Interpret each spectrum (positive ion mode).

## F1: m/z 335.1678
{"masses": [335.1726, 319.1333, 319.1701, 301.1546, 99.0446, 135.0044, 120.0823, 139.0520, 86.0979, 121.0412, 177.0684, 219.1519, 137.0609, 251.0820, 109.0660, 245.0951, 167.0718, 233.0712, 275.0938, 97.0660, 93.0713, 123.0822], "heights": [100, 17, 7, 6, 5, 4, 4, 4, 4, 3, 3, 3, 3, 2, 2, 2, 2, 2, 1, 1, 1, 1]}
Small ions: 99.0446 C5H7O2+. RT = 1.6 min

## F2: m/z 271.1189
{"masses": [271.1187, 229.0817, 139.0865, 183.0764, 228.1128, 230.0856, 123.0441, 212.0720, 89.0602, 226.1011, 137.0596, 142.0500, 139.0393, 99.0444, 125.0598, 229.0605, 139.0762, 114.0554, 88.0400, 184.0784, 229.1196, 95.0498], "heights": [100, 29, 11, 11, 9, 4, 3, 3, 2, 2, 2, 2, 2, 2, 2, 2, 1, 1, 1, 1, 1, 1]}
Neutral losses: HNCO to 228.1128. Small ions: 139.0393 C7H7O3+, 125.0598 C7H9O2+, 123.0441 C7H7O2+, 99.0444 C5H7O2+, 89.0602 C4H9O2+. RT = 1.6 min

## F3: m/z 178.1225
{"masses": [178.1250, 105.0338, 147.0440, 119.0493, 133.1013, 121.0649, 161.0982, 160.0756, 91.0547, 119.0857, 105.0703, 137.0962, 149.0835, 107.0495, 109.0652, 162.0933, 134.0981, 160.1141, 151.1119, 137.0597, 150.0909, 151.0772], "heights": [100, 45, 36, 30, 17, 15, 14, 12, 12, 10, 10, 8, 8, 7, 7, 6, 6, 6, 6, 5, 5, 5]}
Neutral losses: HCN to 151.1119, C2H4 to 150.0909, CH3NO to 133.1013, C3H9N to 119.0493. Small ions: 133.1013 C10H13+, 121.0649 C8H9O+, 119.0857 C9H11+, 105.0703 C8H9+, 91.0547 C7H7+. Commonly read as 91.0547 (benzyl or tropylium), though other structures fit. RT = 1.6 min

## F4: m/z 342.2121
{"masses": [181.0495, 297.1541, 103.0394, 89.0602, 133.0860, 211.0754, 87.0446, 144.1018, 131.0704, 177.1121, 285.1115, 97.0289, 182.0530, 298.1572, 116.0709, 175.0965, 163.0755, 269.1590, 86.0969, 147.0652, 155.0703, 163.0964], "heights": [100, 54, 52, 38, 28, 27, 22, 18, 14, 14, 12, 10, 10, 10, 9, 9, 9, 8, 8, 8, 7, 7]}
Fragment formulas: 297.1541 C12H25O8+, 181.0495 C9H9O4+, 103.0394 C4H7O3+, 89.0602 C4H9O2+. Tentative composition C14H32NO8+. (p = 0.67). RT = 1.7 min

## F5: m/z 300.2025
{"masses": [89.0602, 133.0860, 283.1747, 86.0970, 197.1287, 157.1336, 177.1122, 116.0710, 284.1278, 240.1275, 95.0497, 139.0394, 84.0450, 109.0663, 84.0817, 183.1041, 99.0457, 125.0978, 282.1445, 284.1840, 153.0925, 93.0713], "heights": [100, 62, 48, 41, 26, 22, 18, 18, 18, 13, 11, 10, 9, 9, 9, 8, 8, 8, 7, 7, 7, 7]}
Tentative composition C12H30NO7+. This scan alone may not settle the call. (p = 0.82). RT = 1.7 min

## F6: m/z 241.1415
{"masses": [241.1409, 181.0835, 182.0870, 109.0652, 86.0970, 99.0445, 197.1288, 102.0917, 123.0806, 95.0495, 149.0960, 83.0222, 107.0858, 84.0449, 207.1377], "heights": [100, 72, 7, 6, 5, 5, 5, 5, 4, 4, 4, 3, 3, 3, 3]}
Fragments: 181.0835 C8H14NaO3+, 109.0652 C7H9O+. Tentative composition C11H22NaO4+. (p = 0.82). RT = 1.7 min.
Structure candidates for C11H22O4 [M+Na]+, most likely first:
  4-methoxy-2,4-dimethyl-6-propan-2-yloxyoxan-3-ol, COC1(C)CC(OC(C)C)OC(C)C1O, p=5%
  2-(hydroxymethyl)-4,5-dimethyl-6-propan-2-yloxyoxan-3-ol, CC(C)OC1OC(CO)C(O)C(C)C1C, p=5%
  other, p=90%

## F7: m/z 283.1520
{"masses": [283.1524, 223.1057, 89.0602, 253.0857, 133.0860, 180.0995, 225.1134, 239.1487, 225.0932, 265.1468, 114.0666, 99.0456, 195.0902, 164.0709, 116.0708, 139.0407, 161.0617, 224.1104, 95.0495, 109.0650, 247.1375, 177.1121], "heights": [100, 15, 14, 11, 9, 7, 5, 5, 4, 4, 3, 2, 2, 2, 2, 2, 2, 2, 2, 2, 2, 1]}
Peaks explained: 133.0860 C6H13O3+, 95.0495 C6H7O+, 89.0602 C4H9O2+. Tentative composition C13H24NaO5+. RT = 1.8 min

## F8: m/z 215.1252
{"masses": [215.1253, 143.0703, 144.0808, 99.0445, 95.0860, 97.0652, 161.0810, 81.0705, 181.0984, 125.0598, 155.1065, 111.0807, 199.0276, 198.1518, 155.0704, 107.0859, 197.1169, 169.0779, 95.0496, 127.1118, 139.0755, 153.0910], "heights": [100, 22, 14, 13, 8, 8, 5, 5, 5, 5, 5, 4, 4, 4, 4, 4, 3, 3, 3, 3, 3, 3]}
Small ions: 155.0704 C8H11O3+, 143.0703 C7H11O3+. RT = 1.8 min

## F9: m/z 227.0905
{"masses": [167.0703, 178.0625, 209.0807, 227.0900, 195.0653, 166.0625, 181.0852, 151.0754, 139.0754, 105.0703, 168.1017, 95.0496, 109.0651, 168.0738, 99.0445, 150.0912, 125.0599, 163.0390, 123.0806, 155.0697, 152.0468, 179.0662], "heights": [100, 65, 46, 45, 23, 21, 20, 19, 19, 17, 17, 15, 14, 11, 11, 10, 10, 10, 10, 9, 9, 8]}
Fragments: 209.0807 C11H13O4+, 195.0653 C10H11O4+, 167.0703 C9H11O3+, 151.0754 C9H11O2+. Ion C11H15O5+, likely [M+H]+ of C11H14O5; structure open. (p = 0.83). RT = 1.8 min

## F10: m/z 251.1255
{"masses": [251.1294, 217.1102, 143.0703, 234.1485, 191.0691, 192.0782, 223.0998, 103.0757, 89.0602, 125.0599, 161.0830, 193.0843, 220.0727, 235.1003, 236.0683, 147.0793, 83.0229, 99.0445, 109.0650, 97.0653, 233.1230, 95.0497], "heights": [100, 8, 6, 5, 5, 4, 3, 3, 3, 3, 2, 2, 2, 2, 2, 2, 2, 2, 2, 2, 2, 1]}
Small ions: 143.0703 C7H11O3+, 125.0599 C7H9O2+, 103.0757 C5H11O2+, 99.0445 C5H7O2+, 89.0602 C4H9O2+. Commonly read as 89.0602 (polyethylene glycol unit), though other structures fit. RT = 1.8 min

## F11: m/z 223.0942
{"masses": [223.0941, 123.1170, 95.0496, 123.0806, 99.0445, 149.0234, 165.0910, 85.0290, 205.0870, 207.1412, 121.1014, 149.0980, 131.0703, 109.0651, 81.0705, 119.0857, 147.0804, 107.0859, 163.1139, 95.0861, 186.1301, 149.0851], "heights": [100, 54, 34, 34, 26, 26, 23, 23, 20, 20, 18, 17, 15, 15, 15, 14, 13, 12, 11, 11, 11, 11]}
Ion C10H16NaO4+, likely [M+Na]+ of C10H16O4; structure open. This scan alone may not settle the call. (p = 0.85). RT = 1.9 min

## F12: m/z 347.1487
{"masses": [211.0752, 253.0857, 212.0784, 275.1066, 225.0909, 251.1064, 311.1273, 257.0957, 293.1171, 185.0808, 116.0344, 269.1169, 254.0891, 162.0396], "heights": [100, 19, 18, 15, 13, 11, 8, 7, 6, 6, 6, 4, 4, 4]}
Main product ions: 275.1066 C19H15O2+, 253.0857 C16H13O3+, 225.0909 C15H13O2+, 211.0752 C14H11O2+. [M+H]+ of C19H22O6; a weak lead is Oc1ccc2cc1-c1cc(ccc1O)CC(O)C(O)CC(O)C(O)C2 or something close to it. (p = 0.51). RT = 2.0 min.
Structure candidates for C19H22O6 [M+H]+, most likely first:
  Oc1ccc2cc1-c1cc(ccc1O)CC(O)C(O)CC(O)C(O)C2, p=35%
  Oc1ccc2cc1-c1cc(ccc1O)CC(O)C(O)C(O)CC(O)C2, p=11%
  other, p=54%

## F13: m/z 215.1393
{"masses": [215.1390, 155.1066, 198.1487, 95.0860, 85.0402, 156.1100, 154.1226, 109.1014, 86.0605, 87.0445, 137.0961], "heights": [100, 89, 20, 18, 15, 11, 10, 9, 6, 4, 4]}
[M+H]+ of C10H18N2O3; a weak lead is Dethiobiotin, CC1NC(=O)NC1CCCCCC(=O)O or something close to it. (p = 0.54). RT = 2.0 min.
Structure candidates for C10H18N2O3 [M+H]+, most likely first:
  Dethiobiotin, CC1NC(=O)NC1CCCCCC(=O)O, p=31%
  other, p=69%

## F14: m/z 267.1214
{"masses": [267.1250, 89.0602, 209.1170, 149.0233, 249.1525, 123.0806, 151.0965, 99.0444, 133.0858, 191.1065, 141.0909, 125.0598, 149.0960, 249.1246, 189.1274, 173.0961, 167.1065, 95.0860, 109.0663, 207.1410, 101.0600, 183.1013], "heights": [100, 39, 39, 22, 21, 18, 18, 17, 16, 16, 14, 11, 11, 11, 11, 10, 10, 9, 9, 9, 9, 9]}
Small ions: 125.0598 C7H9O2+, 123.0806 C8H11O+, 99.0444 C5H7O2+, 95.0860 C7H11+, 89.0602 C4H9O2+. Commonly read as 89.0602 (polyethylene glycol unit), though other structures fit. RT = 2.0 min

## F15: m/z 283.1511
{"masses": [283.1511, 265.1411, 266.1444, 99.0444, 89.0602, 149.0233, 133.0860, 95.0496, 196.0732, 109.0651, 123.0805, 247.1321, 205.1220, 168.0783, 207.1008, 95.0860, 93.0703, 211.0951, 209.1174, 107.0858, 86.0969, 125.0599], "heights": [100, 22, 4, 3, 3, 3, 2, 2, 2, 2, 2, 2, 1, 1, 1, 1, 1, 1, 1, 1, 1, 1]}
Fragment formulas: 265.1411 C13H22NaO4+, 133.0860 C6H13O3+, 99.0444 C5H7O2+, 89.0602 C4H9O2+. Ion C13H24NaO5+, likely [M+Na]+ of C13H24O5; structure open. (p = 0.82). RT = 2.0 min

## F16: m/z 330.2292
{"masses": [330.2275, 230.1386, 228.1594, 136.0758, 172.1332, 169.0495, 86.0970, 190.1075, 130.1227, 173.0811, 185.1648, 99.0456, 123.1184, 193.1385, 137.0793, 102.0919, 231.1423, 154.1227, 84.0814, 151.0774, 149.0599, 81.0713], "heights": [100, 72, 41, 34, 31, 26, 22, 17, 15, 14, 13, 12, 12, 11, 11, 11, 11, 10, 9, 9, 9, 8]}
Small ions: 154.1227 C9H16NO+, 130.1227 C7H16NO+, 102.0919 C5H12NO+, 86.0970 C5H12N+, 84.0814 C5H10N+. Commonly read as 86.0970 (leucine or isoleucine immonium), though other structures fit. RT = 2.1 min

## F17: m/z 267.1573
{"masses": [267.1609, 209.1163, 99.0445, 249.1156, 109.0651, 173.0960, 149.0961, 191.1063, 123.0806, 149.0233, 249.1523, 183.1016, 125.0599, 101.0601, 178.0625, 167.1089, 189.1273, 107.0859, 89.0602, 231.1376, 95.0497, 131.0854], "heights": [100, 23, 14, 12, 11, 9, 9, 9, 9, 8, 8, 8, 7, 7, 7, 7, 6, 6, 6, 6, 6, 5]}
Neutral losses: 2 H2O to 231.1376. Small ions: 149.0961 C10H13O+, 123.0806 C8H11O+, 101.0601 C5H9O2+, 99.0445 C5H7O2+, 89.0602 C4H9O2+. Commonly read as 89.0602 (polyethylene glycol unit), though other structures fit. RT = 2.1 min

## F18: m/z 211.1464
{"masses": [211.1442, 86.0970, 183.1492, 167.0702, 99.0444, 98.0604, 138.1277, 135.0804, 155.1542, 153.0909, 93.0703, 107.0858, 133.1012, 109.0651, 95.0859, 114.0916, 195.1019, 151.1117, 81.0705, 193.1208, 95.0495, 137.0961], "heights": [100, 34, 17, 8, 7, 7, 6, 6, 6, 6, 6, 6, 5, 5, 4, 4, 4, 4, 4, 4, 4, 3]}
Main product ions: 183.1492 C10H19N2O+, 138.1277 C9H16N+, 135.0804 C9H11O+, 99.0444 C5H7O2+, 98.0604 C5H8NO+, 86.0970 C5H12N+. Ion C11H19N2O2+, likely [M+H]+ of C11H18N2O2; structure open. Likely class: Carboxylic acids and derivatives. (p = 0.75). RT = 2.1 min.
Structure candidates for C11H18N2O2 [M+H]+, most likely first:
  Cyclo(proline-leucine), CC(C)CC1NC(=O)C2CCCN2C1=O, p=20%
  CCCCC1NC(=O)C2CCCN2C1=O, p=7%
  other, p=73%

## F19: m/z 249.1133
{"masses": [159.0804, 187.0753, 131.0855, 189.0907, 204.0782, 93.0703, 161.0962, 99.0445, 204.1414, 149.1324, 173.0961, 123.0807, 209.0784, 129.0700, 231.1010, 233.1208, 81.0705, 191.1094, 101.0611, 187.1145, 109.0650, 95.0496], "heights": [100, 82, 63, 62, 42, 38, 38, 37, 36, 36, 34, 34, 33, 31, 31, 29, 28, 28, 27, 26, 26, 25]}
Small ions: 131.0855 C10H11+, 129.0700 C10H9+, 123.0807 C8H11O+, 99.0445 C5H7O2+, 93.0703 C7H9+. RT = 2.1 min

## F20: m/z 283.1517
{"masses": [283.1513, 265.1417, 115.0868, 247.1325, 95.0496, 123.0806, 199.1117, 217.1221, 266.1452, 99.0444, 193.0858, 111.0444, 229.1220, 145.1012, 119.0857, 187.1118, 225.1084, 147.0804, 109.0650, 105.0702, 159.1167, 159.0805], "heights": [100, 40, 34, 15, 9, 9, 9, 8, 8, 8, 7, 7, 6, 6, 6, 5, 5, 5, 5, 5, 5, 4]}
Tentative composition C13H24NaO5+. This scan alone may not settle the call. (p = 0.79). RT = 2.1 min

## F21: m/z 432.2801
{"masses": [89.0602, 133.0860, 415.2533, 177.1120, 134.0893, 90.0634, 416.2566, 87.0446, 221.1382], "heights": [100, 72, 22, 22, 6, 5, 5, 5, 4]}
Assigned ions: 415.2533 C18H39O10+, 133.0860 C6H13O3+, 89.0602 C4H9O2+. Likely Nonaethylene glycol, OCCOCCOCCOCCOCCOCCOCCOCCOCCO (C18H38O10, [M+NH4]+). Likely class: Organooxygen compounds. (p = 0.88). RT = 2.1 min.
Structure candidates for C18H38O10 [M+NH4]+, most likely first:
  Nonaethylene glycol, OCCOCCOCCOCCOCCOCCOCCOCCOCCO, p=88%
  other, p=12%

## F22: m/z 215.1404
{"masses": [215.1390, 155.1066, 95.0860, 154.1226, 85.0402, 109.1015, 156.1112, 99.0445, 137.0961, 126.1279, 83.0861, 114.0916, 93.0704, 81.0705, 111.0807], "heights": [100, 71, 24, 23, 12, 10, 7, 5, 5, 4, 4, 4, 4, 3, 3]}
Assigned ions: 155.1066 C9H15O2+, 95.0860 C7H11+. Tentative composition C10H19N2O3+. (p = 0.83). RT = 2.2 min

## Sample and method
Listed for the study as a whole: Homo sapiens, environmental samples
Acquired on: Orbitrap (Q-Exactive)
Study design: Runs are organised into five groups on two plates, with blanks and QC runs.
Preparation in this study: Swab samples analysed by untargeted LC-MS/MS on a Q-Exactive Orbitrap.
This injection: material: swab
Accession: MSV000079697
